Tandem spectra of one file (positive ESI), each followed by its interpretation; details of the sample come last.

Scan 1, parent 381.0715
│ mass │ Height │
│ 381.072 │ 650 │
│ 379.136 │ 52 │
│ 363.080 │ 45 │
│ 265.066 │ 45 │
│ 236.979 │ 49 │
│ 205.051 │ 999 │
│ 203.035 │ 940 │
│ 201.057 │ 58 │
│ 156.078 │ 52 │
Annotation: Reads as inorganic or metal-containing ion. This scan alone may not settle the call. Estimated probability 0.78. Eluted at 0.2 min.

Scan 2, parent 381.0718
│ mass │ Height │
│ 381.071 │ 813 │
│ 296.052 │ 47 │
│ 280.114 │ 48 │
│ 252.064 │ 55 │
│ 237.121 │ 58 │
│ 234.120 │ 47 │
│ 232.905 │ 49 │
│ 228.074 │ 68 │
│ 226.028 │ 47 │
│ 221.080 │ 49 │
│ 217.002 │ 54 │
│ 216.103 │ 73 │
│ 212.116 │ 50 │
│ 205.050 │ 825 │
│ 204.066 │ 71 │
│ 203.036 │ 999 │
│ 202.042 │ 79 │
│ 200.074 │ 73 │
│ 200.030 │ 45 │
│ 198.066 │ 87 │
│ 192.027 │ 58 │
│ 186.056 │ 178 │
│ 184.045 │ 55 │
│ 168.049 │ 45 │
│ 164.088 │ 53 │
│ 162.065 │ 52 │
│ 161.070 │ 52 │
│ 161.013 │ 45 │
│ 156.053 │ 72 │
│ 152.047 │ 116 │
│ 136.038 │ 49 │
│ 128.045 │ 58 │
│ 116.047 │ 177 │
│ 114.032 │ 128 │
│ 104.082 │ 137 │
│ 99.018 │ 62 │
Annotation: Reads as inorganic or metal-containing ion. This scan alone may not settle the call. Estimated probability 0.77. Eluted at 0.3 min.

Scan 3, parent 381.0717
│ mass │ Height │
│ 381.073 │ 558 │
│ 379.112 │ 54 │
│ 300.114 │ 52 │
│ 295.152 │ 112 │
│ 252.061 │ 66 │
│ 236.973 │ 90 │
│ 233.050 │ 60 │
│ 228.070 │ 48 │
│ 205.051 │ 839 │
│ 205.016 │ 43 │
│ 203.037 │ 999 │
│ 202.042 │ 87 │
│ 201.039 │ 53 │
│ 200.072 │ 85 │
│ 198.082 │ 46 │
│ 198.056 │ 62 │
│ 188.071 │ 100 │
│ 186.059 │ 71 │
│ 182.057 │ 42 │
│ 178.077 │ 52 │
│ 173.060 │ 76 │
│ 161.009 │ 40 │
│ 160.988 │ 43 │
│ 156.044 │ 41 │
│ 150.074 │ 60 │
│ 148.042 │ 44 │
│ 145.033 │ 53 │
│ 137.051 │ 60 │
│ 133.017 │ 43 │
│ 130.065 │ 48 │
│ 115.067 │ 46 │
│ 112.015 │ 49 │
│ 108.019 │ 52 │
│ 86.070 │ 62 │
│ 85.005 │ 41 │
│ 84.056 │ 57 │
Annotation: Reads as inorganic or metal-containing ion. This scan alone may not settle the call. Estimated probability 0.76. Eluted at 0.3 min.

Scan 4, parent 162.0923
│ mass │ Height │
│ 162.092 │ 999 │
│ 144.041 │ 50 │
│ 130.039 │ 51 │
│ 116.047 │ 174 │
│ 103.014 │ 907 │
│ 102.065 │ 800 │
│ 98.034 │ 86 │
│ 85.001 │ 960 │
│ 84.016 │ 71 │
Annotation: Unassigned. Eluted at 0.3 min.

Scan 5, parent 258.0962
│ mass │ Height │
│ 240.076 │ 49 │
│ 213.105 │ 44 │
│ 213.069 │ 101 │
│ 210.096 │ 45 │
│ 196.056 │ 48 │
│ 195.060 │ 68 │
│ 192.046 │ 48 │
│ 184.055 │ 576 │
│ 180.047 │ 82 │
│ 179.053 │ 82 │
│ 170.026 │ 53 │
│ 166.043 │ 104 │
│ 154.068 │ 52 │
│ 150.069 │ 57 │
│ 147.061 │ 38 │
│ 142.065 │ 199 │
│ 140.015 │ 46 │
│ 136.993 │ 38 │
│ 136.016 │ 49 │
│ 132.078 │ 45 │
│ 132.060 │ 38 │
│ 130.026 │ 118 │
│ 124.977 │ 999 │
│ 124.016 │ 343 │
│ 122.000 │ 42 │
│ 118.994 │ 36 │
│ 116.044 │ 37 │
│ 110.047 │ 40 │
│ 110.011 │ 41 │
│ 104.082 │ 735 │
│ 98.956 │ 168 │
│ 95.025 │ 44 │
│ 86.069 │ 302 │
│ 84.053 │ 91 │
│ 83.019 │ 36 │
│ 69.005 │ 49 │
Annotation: Fragments with one fitting formula: 142.065 C10H8N+, 104.082 C3H10N3O+. Eluted at 0.4 min.

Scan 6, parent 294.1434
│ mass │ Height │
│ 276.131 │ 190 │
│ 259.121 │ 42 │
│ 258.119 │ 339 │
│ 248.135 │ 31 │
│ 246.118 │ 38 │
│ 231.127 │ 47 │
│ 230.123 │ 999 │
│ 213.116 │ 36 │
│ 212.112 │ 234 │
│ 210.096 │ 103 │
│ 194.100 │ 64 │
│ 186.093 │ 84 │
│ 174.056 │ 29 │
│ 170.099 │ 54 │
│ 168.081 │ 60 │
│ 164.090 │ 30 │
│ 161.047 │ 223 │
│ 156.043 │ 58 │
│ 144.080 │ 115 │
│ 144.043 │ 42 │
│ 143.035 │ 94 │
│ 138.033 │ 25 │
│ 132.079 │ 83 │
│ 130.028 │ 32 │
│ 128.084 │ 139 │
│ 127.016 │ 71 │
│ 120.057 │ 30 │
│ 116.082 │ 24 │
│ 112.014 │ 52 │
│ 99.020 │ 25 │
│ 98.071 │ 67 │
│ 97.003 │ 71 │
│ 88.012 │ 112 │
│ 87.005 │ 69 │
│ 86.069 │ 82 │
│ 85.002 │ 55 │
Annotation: Losses from the precursor: H2O to 276.131. Fragments with one fitting formula: 98.071 C4H8N3+. Eluted at 0.4 min.

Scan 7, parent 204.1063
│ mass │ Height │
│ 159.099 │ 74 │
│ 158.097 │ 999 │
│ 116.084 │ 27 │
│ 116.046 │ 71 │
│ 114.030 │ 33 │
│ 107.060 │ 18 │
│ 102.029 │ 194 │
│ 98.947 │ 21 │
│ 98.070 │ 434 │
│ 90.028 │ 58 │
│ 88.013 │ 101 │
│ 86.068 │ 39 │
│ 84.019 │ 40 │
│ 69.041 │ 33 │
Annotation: Not annotated. Eluted at 0.5 min.

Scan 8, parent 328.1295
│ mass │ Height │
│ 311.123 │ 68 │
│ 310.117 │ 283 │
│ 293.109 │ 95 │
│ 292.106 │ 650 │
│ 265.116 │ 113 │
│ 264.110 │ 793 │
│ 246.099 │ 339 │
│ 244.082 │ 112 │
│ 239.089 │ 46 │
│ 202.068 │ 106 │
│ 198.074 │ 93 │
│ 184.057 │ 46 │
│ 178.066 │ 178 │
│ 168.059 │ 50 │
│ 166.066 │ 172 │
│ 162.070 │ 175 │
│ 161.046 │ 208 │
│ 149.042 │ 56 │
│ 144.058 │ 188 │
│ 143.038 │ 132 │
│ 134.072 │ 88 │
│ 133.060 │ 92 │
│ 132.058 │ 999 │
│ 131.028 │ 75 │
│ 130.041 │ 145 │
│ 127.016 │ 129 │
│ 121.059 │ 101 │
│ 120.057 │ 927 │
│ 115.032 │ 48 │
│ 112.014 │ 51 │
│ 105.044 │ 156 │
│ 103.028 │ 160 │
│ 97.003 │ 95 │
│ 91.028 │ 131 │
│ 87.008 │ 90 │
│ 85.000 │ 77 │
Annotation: Fragments with one fitting formula: 166.066 C12H8N+, 105.044 C6H5N2+, 91.028 C5H3N2+, 87.008 C3H3O3+. Eluted at 0.5 min.

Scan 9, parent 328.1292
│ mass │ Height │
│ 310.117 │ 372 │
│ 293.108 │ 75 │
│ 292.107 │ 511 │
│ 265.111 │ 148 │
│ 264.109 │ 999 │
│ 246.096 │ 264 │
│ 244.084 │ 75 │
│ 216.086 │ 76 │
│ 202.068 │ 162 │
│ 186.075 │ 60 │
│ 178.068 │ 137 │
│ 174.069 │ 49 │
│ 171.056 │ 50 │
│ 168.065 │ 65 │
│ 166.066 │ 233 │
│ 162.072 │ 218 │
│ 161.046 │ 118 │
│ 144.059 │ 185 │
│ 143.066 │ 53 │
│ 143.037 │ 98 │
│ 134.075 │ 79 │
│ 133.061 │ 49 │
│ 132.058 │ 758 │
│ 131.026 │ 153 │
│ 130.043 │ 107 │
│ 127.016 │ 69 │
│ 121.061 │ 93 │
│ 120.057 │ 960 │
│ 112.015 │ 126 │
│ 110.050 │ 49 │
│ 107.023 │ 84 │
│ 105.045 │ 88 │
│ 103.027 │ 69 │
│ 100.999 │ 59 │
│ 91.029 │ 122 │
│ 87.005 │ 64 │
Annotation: Losses from the precursor: H2O to 310.117, 2 H2O to 292.107. Fragments with one fitting formula: 105.045 C6H5N2+, 91.029 C5H3N2+. Eluted at 0.5 min.

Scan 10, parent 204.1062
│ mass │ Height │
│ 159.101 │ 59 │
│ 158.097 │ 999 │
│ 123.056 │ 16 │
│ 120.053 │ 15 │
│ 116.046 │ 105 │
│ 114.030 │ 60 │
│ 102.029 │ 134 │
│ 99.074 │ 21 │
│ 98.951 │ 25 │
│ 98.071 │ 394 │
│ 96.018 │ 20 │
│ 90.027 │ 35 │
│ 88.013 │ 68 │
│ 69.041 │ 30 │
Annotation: No confident match or formula. Eluted at 0.6 min.

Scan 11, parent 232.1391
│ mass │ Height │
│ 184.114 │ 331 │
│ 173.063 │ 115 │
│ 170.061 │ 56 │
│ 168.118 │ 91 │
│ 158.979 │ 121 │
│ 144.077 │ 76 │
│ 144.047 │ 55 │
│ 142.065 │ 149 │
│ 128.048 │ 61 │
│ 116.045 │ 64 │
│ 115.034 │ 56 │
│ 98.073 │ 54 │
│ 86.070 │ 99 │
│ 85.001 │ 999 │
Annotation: Fragments with one fitting formula: 144.077 C5H10N3O2+. Eluted at 0.6 min.

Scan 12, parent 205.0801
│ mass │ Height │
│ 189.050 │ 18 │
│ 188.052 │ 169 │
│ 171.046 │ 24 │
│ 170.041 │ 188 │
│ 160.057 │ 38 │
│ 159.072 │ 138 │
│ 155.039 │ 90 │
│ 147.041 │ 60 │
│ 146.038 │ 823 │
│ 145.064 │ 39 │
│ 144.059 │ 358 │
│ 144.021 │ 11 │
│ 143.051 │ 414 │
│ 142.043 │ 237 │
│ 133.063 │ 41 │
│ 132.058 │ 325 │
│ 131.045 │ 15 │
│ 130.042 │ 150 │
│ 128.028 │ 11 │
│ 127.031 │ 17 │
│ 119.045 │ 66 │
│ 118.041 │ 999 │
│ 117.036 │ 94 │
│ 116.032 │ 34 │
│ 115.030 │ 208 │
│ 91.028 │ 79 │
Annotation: Losses from the precursor: NH3 to 188.052. Fragments with one fitting formula: 91.028 C5H3N2+. Eluted at 0.8 min.

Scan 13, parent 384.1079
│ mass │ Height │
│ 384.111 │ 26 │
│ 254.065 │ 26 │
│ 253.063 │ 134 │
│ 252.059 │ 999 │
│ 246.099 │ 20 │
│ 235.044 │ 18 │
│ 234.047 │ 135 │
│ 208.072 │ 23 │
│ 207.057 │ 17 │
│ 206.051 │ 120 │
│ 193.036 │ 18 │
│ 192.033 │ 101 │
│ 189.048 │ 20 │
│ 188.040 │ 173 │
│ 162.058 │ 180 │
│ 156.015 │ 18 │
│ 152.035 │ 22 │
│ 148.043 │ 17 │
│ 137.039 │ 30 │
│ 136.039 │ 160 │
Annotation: Formula candidates: C12H22N3O9S+ (score 0.11, explains 95%). Eluted at 0.8 min.

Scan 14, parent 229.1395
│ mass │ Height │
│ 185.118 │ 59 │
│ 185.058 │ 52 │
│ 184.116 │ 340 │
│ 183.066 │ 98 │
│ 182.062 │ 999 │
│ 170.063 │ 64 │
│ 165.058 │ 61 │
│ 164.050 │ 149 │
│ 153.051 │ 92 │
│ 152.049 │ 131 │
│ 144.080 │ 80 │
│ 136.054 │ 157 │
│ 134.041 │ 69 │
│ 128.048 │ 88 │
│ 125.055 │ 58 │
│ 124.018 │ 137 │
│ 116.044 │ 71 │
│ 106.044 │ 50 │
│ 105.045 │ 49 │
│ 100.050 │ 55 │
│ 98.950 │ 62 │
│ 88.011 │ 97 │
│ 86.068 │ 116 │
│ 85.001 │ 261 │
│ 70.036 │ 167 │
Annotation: Fragments with one fitting formula: 100.050 C3H6N3O+. Eluted at 0.8 min.

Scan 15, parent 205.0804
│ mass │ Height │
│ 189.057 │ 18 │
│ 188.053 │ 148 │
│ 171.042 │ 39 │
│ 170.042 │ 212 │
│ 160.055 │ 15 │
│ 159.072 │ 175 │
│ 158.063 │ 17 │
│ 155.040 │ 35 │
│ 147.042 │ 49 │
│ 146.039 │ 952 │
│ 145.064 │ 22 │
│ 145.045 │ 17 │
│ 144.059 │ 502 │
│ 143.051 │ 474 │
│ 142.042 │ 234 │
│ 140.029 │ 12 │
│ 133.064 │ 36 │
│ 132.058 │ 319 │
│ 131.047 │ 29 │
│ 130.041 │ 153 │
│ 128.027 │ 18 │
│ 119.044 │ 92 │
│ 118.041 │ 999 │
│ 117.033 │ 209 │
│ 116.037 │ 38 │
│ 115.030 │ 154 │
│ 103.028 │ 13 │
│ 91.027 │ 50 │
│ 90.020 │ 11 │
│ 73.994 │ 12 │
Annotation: Losses from the precursor: NH3 to 188.053, H2O + NH3 to 170.042. Eluted at 0.8 min.

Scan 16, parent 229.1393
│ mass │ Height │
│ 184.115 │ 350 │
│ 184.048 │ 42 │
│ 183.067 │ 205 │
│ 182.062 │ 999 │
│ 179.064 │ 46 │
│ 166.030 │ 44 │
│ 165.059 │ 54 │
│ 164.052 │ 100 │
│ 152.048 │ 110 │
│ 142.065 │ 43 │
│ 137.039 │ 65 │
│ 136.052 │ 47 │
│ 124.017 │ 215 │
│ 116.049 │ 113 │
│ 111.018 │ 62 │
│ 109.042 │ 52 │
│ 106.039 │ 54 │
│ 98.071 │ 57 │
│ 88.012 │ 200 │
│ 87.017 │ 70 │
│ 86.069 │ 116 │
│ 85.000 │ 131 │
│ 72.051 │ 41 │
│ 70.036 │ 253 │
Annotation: Fragments with one fitting formula: 98.071 C4H8N3+. Eluted at 0.9 min.

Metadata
Organism or sample type: Auricula americana
Instrument: impact HD
This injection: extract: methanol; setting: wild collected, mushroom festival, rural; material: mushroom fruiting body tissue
Data set: Mount Pisgah Mushrooms 2019 Samples
